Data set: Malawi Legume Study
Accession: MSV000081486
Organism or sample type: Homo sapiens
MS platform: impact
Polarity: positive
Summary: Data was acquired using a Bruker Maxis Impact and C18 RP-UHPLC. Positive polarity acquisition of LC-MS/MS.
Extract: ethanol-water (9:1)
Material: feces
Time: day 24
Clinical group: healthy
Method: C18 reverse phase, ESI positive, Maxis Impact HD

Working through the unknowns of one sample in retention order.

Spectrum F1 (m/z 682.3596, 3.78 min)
MEDIUM (4-15%): [178.1242 [C11H16NO+], 186.0807, 233.1260, 295.1541, 297.7933, 309.0846 [C12H13N4O6+], 365.1312, 424.9502, 425.0382, 449.5209, 459.2520, 500.8478, 522.9254, 556.5449, 570.9229, 617.2432, 621.1915, 631.9484, 659.1458, 671.5500]
STRONG (15-50%): [682.3599 [C39H48N5O6+ precursor]]
VERY STRONG (above 50% of base peak): [148.1114 [C10H14N+]]
Interpretation: Ion formula probably C39H48N5O6+.

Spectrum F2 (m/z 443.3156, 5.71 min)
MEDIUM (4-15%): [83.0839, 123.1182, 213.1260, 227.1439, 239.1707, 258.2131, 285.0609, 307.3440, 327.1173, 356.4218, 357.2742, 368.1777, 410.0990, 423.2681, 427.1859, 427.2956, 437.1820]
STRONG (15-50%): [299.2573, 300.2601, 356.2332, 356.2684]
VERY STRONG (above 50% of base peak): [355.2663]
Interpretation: Ion formula probably C28H43O4+.

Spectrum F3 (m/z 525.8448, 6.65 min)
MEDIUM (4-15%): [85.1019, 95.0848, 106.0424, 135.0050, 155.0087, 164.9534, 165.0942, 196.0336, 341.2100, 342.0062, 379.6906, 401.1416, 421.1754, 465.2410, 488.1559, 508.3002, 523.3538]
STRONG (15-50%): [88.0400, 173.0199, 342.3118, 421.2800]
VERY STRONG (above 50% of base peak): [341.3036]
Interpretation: Fragments with one fitting formula: 88.0400 C3H6NO2+, 85.1019 C6H13+.

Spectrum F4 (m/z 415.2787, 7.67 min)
MEDIUM (4-15%): [133.0143, 147.0101, 163.0362 [C7H8NaO3+], 181.0226, 191.1037 [C10H16NaO2+], 211.0923, 329.2364, 343.2173, 413.2643]
VERY STRONG (above 50% of base peak): [327.2271 [C20H32NaO2+ (C4H8O2 lost)], 415.2795 [C24H40NaO4+ precursor]]
Interpretation: Ion formula probably C24H40NaO4+. A better scan would help confirm this.

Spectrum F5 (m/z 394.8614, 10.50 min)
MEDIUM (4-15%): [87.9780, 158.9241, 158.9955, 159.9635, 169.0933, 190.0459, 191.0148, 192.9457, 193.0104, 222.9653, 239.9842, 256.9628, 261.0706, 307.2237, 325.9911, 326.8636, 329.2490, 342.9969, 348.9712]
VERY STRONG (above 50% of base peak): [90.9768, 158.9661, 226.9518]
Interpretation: Likely inorganic or metal-containing ion.
